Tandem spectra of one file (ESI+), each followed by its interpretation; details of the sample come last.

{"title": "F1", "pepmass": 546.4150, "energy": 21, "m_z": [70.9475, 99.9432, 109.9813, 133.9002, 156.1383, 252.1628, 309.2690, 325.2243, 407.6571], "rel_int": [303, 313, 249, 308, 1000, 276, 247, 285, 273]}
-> Best ion formula, uncertain: C33H56NO5+. This scan alone may not settle the call. Retention 1036 s.

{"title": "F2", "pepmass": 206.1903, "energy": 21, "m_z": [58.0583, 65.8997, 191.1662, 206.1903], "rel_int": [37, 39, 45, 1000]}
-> Best ion formula, uncertain: C14H24N+. Retention 1054 s.

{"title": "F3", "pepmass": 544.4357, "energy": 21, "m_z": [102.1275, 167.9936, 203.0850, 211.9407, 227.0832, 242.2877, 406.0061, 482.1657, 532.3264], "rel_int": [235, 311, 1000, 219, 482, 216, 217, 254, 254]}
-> Best ion formula, uncertain: C34H58NO4+. Retention 1059 s.

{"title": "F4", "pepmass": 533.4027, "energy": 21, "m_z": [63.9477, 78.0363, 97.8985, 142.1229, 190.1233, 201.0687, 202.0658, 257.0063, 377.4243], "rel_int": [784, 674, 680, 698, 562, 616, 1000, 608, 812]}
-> Best ion formula, uncertain: C32H54NO5+. The selected precursor is its M+1 isotope peak. Retention 1063 s.

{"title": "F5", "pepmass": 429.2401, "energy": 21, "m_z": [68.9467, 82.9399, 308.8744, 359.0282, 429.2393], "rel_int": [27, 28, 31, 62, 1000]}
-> Reads as siloxane background ion. This scan alone may not settle the call. Retention 1067 s.

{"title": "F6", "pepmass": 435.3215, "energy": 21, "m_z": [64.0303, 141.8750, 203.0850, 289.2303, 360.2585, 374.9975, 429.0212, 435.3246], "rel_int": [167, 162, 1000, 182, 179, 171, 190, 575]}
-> Formula candidates: C25H43N2O4+ (score 0.41, explains 28%). Retention 1075 s.

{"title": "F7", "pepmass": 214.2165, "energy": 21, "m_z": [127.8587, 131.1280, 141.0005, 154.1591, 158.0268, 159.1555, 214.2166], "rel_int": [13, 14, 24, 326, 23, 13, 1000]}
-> The ion is C13H28NO+. This scan alone may not settle the call. Retention 1092 s.
Assigned peaks: 154.1591 C10H20N+ (C3H8O lost); 214.2166 C13H28NO+ (precursor)

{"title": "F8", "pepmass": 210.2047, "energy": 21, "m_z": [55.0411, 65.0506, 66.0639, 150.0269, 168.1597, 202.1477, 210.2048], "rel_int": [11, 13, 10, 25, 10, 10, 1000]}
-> Best ion formula, uncertain: C13H25N2+. The selected precursor is its M+1 isotope peak. Retention 1100 s.

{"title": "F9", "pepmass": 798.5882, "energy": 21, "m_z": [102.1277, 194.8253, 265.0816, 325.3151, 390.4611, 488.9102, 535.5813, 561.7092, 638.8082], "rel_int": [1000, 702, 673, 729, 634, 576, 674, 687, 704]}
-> Best ion formula, uncertain: C48H80NO8+. This ion alone may not settle the call. Some main peaks are unassigned, so the spectrum may be mixed. Retention 1117 s.

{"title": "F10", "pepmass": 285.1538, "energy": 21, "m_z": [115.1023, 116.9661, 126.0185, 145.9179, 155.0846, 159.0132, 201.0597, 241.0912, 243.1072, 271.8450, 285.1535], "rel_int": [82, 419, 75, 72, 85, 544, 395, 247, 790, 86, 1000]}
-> Precursor loses C3H6 to 243.1072. The spectrum may be mixed. Retention 1161 s.

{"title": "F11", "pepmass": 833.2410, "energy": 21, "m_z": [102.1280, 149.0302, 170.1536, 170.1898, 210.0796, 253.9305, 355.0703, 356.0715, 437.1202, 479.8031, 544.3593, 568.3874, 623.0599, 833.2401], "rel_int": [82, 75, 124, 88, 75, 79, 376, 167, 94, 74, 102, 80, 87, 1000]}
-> No annotation. Retention 1190 s.

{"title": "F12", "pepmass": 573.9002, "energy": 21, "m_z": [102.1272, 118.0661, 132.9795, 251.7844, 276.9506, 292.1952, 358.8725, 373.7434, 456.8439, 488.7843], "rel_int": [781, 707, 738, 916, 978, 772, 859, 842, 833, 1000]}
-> Reads as inorganic or metal-containing ion. Retention 1193 s.

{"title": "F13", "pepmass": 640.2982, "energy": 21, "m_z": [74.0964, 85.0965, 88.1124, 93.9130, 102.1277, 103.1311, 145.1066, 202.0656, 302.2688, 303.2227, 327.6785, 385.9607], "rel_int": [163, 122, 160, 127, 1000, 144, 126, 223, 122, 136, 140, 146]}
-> Unknown. The spectrum may be mixed. Retention 1220 s.

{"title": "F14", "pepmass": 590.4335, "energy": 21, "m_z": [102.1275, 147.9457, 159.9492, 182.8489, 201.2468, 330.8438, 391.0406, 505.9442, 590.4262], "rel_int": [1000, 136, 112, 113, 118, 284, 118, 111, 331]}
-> Formula candidates: C35H61NO4P+ (score 0.08, explains 28%). The spectrum may be mixed. Retention 1220 s.

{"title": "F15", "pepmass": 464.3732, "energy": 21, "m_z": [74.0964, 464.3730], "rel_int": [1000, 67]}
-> Best ion formula, uncertain: C28H50NO4+. Retention 1223 s.
Assigned peaks: 74.0964 C4H12N+; 464.3730 C28H50NO4+ (precursor)

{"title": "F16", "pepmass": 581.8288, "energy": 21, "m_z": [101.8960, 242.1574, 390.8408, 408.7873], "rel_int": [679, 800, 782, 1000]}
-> Reads as inorganic or metal-containing ion. Retention 1231 s.

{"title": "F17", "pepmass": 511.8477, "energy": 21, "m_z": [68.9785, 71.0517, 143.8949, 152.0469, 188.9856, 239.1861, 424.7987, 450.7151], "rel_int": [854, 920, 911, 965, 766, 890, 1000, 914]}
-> Reads as inorganic or metal-containing ion. Retention 1281 s.

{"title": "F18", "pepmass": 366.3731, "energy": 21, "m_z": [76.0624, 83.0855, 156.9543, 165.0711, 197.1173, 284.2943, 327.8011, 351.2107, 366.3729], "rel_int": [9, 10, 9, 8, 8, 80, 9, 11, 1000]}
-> Best ion formula, uncertain: C24H48NO+. Retention 1306 s.
Ranked candidates for C24H47NO [M+H]+: N-cyclohexyloctadecanamide, CCCCCCCCCCCCCCCCCC(=O)NC1CCCCC1 18%; something else 82%
Assigned peaks: 83.0855 C6H11+; 284.2943 C18H38NO+ (C6H10 lost); 366.3729 C24H48NO+ (precursor)

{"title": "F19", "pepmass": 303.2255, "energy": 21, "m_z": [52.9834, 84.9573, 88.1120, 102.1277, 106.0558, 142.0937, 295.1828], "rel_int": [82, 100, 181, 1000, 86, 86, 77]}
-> Not annotated. Retention 1306 s.

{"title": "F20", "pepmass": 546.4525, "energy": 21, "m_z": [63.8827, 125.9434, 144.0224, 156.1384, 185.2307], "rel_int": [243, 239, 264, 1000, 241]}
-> Formula candidates: C34H60NO4+ (score 0.23, explains 33%). Retention 1307 s.

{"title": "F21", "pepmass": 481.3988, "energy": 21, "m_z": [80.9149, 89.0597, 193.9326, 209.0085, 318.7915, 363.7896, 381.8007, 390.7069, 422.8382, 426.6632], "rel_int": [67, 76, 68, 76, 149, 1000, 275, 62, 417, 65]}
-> Best ion formula, uncertain: C28H53N2O4+. This ion alone may not settle the call. Some main peaks are unassigned, so the spectrum may be mixed. The spectrum may be mixed. Retention 1316 s.

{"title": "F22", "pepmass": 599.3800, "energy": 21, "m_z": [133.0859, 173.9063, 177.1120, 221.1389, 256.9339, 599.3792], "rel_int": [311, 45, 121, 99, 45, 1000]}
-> Formula candidates: C32H55O10+ (score 0.16, explains 74%). The spectrum may be mixed. Retention 1325 s.

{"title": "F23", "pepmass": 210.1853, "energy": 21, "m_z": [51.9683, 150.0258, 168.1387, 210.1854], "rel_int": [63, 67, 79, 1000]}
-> Best ion formula, uncertain: C13H24NO+. The spectrum may be mixed. Retention 1337 s.

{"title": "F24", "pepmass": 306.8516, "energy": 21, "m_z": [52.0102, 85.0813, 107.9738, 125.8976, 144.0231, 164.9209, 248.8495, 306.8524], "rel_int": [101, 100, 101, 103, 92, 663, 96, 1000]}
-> Reads as inorganic or metal-containing ion. The spectrum may be mixed. Retention 1342 s.

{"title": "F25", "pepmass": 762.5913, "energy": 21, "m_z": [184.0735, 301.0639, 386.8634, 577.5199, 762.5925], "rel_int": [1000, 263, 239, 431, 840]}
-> Likely the lipid PC 34:1 (C42H82NO8P, [M+H]+). The selected precursor is its M+2 isotope peak. Retention 1351 s.

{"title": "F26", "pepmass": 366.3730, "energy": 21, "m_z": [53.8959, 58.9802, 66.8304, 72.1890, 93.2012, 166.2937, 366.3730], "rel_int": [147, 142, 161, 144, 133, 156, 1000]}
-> Best ion formula, uncertain: C24H48NO+. This scan alone may not settle the call. Retention 1360 s.

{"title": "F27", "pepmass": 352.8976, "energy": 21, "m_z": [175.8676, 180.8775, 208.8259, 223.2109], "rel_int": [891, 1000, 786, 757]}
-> Reads as inorganic or metal-containing ion. Retention 1364 s.

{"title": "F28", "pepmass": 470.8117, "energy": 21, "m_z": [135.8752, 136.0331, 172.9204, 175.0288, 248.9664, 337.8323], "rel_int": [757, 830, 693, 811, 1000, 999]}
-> Reads as inorganic or metal-containing ion. Retention 1366 s.

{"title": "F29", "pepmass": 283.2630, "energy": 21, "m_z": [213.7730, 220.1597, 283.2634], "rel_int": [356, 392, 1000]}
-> The ion is C18H35O2+. This scan alone may not settle the call. Retention 1373 s.

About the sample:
Organism or sample type: Homo sapiens; human cytomegalovirus
Mass spectrometer: Thermo Orbitrap Exploris 240
Sample: material: cultured primary fibroblast cells; strain: primary human foreskin fibroblasts (HFF); method: positive mode, reversed phase C18; treatment: HCMV infection with vehicle (water); time: 72 hours post infection; dna synthesis inhibtor: H20 Time
Dataset: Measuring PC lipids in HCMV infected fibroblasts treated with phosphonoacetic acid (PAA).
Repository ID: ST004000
